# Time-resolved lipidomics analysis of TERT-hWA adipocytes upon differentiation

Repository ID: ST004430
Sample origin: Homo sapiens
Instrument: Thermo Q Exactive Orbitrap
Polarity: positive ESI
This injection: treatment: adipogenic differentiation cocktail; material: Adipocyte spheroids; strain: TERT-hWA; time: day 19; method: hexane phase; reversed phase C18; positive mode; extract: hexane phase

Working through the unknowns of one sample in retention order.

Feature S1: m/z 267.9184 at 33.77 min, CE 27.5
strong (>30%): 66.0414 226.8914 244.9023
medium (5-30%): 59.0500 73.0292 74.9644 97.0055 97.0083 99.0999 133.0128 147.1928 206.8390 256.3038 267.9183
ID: Reads as inorganic or metal-containing ion. A better scan would help confirm this. The spectrum may be mixed.

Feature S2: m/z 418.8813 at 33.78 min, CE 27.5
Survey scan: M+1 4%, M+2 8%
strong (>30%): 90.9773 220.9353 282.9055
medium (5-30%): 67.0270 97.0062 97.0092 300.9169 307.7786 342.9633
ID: Reads as inorganic or metal-containing ion.

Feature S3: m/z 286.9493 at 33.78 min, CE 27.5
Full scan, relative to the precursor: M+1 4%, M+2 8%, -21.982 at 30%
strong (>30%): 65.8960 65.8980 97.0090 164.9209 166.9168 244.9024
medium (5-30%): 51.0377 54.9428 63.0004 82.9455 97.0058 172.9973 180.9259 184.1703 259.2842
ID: Reads as inorganic or metal-containing ion.
